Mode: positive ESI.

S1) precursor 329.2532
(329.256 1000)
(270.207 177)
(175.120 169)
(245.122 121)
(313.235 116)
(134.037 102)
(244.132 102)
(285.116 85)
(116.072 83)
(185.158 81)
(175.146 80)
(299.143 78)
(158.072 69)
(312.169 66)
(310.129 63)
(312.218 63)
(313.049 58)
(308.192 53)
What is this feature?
The ion is C16H33N4O3+. A better scan would help confirm this. Observed at 3.9 min.

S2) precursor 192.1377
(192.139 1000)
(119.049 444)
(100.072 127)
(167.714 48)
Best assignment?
The ion is C12H18NO+. Likely class: Benzene and substituted derivatives. Confidence 1.00. Observed at 4.2 min.
Peak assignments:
- m/z 119.049 C8H7O+ loss of C4H11N
- m/z 192.139 C12H18NO+ precursor

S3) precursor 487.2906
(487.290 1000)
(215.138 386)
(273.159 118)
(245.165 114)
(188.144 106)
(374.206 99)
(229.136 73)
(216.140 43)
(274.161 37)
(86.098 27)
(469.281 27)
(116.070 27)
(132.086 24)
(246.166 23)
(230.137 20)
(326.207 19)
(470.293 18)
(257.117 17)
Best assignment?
Ion C26H39N4O5+, likely [M+H]+ of C26H38N4O5; structure open. Confidence 0.74. Observed at 3.8 min.
Peak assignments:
- m/z 86.098 C5H12N+
- m/z 116.070 C5H10NO2+
- m/z 188.144 C13H18N+
- m/z 215.138 C10H19N2O3+
- m/z 229.136 C14H17N2O+
- m/z 245.165 C15H21N2O+
- m/z 257.117 C16H17O3+
- m/z 273.159 C16H21N2O2+
- m/z 326.207 C16H28N3O4+ loss of C10H11NO
- m/z 374.206 C20H28N3O4+ loss of C6H11NO
- m/z 469.281 C26H37N4O4+ loss of H2O
- m/z 487.290 C26H39N4O5+ precursor

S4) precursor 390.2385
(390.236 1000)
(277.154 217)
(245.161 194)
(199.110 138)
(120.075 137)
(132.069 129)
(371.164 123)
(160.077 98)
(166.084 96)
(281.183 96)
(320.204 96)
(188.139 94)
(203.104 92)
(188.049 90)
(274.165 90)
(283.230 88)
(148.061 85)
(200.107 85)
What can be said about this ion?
Tentative composition C21H32N3O4+. A better scan would help confirm this. Confidence 0.75. Observed at 4.0 min.
Peak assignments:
- m/z 120.075 C3H10N3O2+
- m/z 148.061 C5H10NO4+
- m/z 166.084 C4H12N3O4+
- m/z 188.139 C8H18N3O2+
- m/z 199.110 C14H15O+ loss of C7H17N3O3
- m/z 200.107 C13H14NO+ loss of C8H18N2O3
- m/z 277.154 C15H21N2O3+ loss of C6H11NO
- m/z 281.183 C15H25N2O3+ loss of C6H7NO
- m/z 390.236 C21H32N3O4+ precursor

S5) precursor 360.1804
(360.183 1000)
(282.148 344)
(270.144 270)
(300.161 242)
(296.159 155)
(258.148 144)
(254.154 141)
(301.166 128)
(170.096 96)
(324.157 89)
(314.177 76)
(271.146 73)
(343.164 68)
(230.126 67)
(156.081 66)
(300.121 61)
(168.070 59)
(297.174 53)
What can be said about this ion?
Tentative composition C20H26NO5+. Confidence 0.80. Observed at 4.2 min.
Peak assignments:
- m/z 156.081 C11H10N+
- m/z 170.096 C12H12N+ loss of C8H14O5
- m/z 254.154 C17H20NO+ loss of C3H6O4
- m/z 258.148 C16H20NO2+ loss of C4H6O3
- m/z 282.148 C18H20NO2+ loss of C2H6O3
- m/z 300.121 C17H18NO4+ loss of C3H8O
- m/z 300.161 C18H22NO3+ loss of C2H4O2
- m/z 314.177 C19H24NO3+ loss of CH2O2
- m/z 324.157 C20H22NO3+ loss of 2 H2O
- m/z 360.183 C20H26NO5+ precursor

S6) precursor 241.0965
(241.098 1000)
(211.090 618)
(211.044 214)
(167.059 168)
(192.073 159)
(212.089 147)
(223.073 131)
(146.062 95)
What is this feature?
Tentative composition C14H13N2O2+. Observed at 3.7 min.

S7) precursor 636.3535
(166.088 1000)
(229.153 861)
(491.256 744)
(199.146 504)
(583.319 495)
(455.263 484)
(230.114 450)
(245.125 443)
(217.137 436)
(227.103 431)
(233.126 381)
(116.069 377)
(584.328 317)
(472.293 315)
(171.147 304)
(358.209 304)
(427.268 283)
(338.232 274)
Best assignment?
By mass alone: 116.069 C5H10NO2+. Observed at 3.9 min.

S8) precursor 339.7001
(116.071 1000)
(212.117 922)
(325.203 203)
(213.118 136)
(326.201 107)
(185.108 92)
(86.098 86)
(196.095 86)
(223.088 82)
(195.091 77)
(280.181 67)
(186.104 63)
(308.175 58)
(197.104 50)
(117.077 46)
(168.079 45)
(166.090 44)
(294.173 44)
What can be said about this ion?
By mass alone: 116.071 C5H10NO2+, 86.098 C5H12N+. Observed at 3.7 min.

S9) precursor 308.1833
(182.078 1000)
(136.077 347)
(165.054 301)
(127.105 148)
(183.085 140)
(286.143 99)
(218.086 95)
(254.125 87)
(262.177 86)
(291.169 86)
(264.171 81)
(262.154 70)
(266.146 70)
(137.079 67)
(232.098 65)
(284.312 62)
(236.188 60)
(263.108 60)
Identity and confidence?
Tentative composition C17H26NO4+. Much of the strong signal is not assigned to this ion. Observed at 4.3 min.

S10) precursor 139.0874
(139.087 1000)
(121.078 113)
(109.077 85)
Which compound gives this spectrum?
The ion is C7H11N2O+. A better scan would help confirm this. Observed at 4.0 min.

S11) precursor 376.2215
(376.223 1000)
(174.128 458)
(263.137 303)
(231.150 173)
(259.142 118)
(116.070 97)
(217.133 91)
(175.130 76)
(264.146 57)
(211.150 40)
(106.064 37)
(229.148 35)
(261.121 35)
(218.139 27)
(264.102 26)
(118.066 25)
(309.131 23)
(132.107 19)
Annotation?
Tentative composition C20H30N3O4+. Likely class: Carboxylic acids and derivatives. A better scan would help confirm this. Confidence 0.86. Observed at 3.8 min.
Peak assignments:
- m/z 106.064 C7H8N+
- m/z 116.070 C5H10NO2+
- m/z 118.066 C8H8N+
- m/z 174.128 C12H16N+
- m/z 211.150 C16H19+ loss of C4H11N3O4
- m/z 217.133 C13H17N2O+ loss of C7H13NO3
- m/z 231.150 C14H19N2O+ loss of C6H11NO3
- m/z 259.142 C15H19N2O2+ loss of C5H11NO2
- m/z 261.121 C14H17N2O3+ loss of C6H13NO
- m/z 263.137 C14H19N2O3+ loss of C6H11NO
- m/z 376.223 C20H30N3O4+ precursor

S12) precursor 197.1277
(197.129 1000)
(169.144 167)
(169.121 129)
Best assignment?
Tentative composition C10H17N2O2+. A better scan would help confirm this. Observed at 3.7 min.

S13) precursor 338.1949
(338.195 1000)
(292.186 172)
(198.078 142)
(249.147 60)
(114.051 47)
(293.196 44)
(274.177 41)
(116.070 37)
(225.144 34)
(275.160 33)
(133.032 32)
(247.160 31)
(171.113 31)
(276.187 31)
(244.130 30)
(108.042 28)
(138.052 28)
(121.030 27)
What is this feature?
Tentative composition C18H28NO5+. A better scan would help confirm this. Observed at 4.1 min.

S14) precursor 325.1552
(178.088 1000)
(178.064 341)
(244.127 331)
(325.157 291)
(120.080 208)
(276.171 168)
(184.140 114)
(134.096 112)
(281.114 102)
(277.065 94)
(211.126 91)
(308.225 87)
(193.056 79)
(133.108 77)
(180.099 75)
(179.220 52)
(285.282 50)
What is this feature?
Tentative composition C19H21N2O3+. A better scan would help confirm this. Confidence 0.69. Observed at 4.0 min.
Peak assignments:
- m/z 120.080 C8H10N+
- m/z 134.096 C9H12N+ loss of C10H9NO3
- m/z 178.064 C13H8N+ loss of C6H13NO3
- m/z 178.088 C10H12NO2+ loss of C9H9NO
- m/z 281.114 C18H17O3+ loss of CH4N2
- m/z 325.157 C19H21N2O3+ precursor

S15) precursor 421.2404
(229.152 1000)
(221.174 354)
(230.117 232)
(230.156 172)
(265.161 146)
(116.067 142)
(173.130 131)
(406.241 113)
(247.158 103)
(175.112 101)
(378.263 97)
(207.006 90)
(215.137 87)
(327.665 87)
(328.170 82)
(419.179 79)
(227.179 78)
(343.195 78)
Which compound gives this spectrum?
Tentative composition C21H33N4O5+. A better scan would help confirm this. Confidence 0.72. Observed at 3.7 min.
Peak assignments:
- m/z 173.130 C13H17+
- m/z 175.112 C12H15O+
- m/z 215.137 C10H19N2O3+
- m/z 227.179 C17H23+ loss of C4H10N4O5
- m/z 229.152 C11H21N2O3+ loss of C10H12N2O2
- m/z 230.117 C14H16NO2+ loss of C7H17N3O3
- m/z 247.158 C13H19N4O+ loss of C8H14O4
- m/z 265.161 C19H21O+ loss of C2H12N4O4
- m/z 343.195 C15H27N4O5+ loss of C6H6

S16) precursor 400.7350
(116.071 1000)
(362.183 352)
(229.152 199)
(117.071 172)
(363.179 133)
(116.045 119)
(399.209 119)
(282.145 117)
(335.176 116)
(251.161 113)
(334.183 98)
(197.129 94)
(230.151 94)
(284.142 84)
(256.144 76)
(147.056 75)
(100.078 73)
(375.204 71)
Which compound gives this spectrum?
By mass alone: 116.071 C5H10NO2+. Observed at 3.7 min.

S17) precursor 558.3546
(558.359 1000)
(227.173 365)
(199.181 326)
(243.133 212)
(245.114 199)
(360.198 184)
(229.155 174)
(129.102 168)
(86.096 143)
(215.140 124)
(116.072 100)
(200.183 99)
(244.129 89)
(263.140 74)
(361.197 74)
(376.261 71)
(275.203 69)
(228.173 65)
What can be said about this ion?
By mass alone: 116.072 C5H10NO2+, 86.096 C5H12N+. Observed at 4.3 min.

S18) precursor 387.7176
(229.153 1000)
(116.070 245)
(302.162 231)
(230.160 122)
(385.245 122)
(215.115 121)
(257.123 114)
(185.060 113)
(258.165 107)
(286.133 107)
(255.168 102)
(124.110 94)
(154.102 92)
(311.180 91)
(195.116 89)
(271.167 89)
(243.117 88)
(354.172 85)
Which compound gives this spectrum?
By mass alone: 116.070 C5H10NO2+. Observed at 3.7 min.

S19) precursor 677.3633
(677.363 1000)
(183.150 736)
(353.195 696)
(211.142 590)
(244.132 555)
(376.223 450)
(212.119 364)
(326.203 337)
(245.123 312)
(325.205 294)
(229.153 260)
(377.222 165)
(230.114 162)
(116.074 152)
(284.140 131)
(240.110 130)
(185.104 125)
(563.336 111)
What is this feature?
Ion C36H49N6O7+, likely [M+H]+ of C36H48N6O7; structure open. Likely class: Polypeptides. A better scan would help confirm this. Confidence 0.85. Observed at 3.7 min.
Peak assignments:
- m/z 183.150 C10H19N2O+
- m/z 185.104 C7H13N4O2+
- m/z 229.153 C11H21N2O3+
- m/z 230.114 C9H16N3O4+
- m/z 244.132 C15H18NO2+
- m/z 326.203 C11H28N5O6+
- m/z 677.363 C36H49N6O7+ precursor

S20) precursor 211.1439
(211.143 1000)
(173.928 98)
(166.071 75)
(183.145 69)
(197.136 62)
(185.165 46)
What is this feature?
Tentative composition C11H19N2O2+. Observed at 4.2 min.

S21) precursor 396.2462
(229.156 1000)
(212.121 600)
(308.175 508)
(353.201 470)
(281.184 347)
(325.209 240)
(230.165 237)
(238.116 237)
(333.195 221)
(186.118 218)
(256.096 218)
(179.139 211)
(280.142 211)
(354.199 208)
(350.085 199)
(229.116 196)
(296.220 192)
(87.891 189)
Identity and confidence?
Precursor loses C3H6 to 354.199. Observed at 4.1 min.

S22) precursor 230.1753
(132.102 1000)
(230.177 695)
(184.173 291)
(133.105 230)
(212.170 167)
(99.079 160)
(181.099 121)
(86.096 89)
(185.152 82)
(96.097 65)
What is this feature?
Ion C12H24NO3+, likely [M+H]+ of C12H23NO3; structure open. Likely class: Carboxylic acids and derivatives. A better scan would help confirm this. Confidence 0.92. Observed at 4.2 min.
Peak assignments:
- m/z 86.096 C5H12N+ loss of C7H12O3
- m/z 99.079 C6H11O+ loss of C6H13NO2
- m/z 132.102 C6H14NO2+ loss of C6H10O
- m/z 185.152 C11H21O2+ loss of CH3NO
- m/z 230.177 C12H24NO3+ precursor

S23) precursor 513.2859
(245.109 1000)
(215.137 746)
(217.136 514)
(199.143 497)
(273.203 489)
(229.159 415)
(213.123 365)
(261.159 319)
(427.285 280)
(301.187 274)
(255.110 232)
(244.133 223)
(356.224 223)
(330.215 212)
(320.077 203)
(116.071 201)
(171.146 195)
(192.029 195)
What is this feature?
Precursor loses C3H2O3 to 427.285. By mass alone: 116.071 C5H10NO2+. Observed at 4.3 min.

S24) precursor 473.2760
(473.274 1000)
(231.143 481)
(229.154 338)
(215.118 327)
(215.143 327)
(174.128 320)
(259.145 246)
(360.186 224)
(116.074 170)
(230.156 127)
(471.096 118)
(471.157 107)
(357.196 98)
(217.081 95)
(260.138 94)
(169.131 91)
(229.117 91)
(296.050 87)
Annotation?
Tentative composition C25H37N4O5+. A better scan would help confirm this. Confidence 0.68. Observed at 3.7 min.
Peak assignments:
- m/z 174.128 C12H16N+
- m/z 215.118 C13H15N2O+
- m/z 215.143 C15H19O+
- m/z 217.081 C8H13N2O5+
- m/z 229.117 C10H17N2O4+
- m/z 229.154 C11H21N2O3+
- m/z 231.143 C9H19N4O3+
- m/z 260.138 C14H18N3O2+
- m/z 357.196 C24H25N2O+ loss of CH12N2O4
- m/z 473.274 C25H37N4O5+ precursor

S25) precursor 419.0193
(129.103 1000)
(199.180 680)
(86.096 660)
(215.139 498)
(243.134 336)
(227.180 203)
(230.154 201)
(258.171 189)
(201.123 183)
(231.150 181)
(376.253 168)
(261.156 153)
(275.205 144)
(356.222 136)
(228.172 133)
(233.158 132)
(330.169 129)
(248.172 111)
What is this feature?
By mass alone: 86.096 C5H12N+. Observed at 4.2 min.

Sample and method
Source: Staphylococcus haemolyticus
MS platform: maXis
Extract: methanol
Medium: Tryptic Soy Broth
Material: bacterial culture supernatant extract
Setting: healthy human skin isolate
Project: Staphylococcus healthy skin isolates
